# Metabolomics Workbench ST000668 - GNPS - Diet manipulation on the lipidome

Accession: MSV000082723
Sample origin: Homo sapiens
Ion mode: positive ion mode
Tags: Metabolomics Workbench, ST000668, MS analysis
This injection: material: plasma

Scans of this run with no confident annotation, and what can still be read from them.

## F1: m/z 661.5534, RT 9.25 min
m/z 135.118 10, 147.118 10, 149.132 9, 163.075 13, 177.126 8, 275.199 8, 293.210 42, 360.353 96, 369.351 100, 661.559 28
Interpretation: Small ions: 149.132 C11H17+, 147.118 C11H15+, 135.118 C10H15+. Formula: undetermined. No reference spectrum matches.

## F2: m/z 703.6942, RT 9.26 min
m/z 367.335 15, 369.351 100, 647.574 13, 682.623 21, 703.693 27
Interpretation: Candidate ion formulas, none certain: C47H91O3+, score 0.57. The first would be C47H90O3 as [M+H]+. Under C47H91O3+: fragments: 369.351 C27H45+, 367.335 C27H43+. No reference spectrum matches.

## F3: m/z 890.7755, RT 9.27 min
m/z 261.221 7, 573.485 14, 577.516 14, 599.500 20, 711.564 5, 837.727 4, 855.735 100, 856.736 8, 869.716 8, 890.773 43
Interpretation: The ion is C55H104NO7+.

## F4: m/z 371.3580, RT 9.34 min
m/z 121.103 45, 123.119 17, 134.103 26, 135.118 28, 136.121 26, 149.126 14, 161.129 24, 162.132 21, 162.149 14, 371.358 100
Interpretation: Small ions: 162.149 C8H20NO2+, 135.118 C10H15+. Formula: undetermined. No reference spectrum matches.

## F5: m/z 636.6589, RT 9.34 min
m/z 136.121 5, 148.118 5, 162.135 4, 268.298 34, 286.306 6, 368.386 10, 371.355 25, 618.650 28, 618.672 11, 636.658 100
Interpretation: Losses from the precursor: H2O to 618.650. Formula: undetermined. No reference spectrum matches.

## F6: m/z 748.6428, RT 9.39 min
m/z 367.334 9 = C27H43+, 369.349 76 = C27H45+, 437.360 11 = C27H49O4+, 640.624 100 = C40H82NO4+ (loss of C6H4O2), 671.572 10, 706.616 8, 710.552 22, 710.634 100 = C43H84NO6+ (loss of C3H2), 721.617 71 = C44H83NO6+•, 748.645 34 = C46H86NO6+ precursor
Interpretation: Best ion formula, uncertain: C46H86NO6+. (p = 0.55)

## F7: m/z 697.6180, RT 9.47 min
m/z 277.216 10 = C18H29O2+, 295.226 22 = C18H31O3+, 369.351 100 = C27H45+, 663.567 38, 680.616 28, 697.616 4
Interpretation: Best ion formula, uncertain: C45H81N2O3+. Another ion of the same compound would help confirm this. (p = 0.65)

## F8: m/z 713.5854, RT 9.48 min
m/z 277.215 6, 295.226 13, 369.351 70, 439.377 8, 440.380 12, 468.411 7, 663.565 34 = C43H76NaO3+ (loss of C4H2), 680.619 27, 697.615 11, 713.580 100 = C47H78NaO3+ precursor
Interpretation: Best ion formula, uncertain: C47H78NaO3+. Another ion of the same compound would help confirm this. (p = 0.67)

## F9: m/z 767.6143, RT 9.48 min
m/z 369.351 33, 440.381 7, 463.381 9 = C29H51O4+, 577.515 12 = C35H70NaO4+ (loss of C12H14O2), 663.567 18, 680.619 12, 713.580 100, 713.637 24, 736.649 59, 767.615 29 = C47H84NaO6+ precursor
Interpretation: C47H84NaO6+; most likely C47H84O6 as [M+Na]+. No structure assigned. A better scan would help confirm this. (p = 0.71)

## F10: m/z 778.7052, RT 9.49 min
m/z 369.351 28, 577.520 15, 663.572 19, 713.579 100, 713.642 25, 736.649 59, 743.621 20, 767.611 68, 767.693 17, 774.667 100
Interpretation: Formula: undetermined. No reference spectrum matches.

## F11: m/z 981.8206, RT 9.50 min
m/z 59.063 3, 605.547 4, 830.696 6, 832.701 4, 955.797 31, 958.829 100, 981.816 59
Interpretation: Best ion formula, uncertain: C61H109N2O7+. Another ion of the same compound would help confirm this. Much of the strong signal is not assigned to this ion.

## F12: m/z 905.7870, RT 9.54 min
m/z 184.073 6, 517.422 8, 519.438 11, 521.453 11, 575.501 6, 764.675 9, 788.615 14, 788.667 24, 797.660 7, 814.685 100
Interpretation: Best ion formula, uncertain: C55H105N2O7+. Another ion of the same compound would help confirm this.

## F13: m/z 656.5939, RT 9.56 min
m/z 149.023 16 = C8H5O3+, 177.043 17, 195.017 14, 195.054 12, 219.056 10, 237.066 8, 279.093 21, 369.349 100 = C27H45+, 639.568 10 = C43H75O3+ (loss of NH3), 656.593 13 = C43H78NO3+ precursor
Interpretation: Best ion formula, uncertain: C43H78NO3+. A better scan would help confirm this. (p = 0.75)

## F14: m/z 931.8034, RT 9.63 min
m/z 59.063 5, 573.485 13, 575.500 18, 601.515 8, 840.704 20, 860.749 16 = C57H98NO4+ (loss of H9NO3), 867.702 5, 884.743 75 = C56H100O7+•, 896.773 6 = C57H102NO6+ (loss of H2O + NH3), 931.802 100 = C57H107N2O7+ precursor
Interpretation: Best ion formula, uncertain: C57H107N2O7+. Another ion of the same compound would help confirm this. (p = 0.64)

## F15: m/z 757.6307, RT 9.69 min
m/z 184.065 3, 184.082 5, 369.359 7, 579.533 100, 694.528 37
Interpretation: Best ion formula, uncertain: C46H86NaO6+.
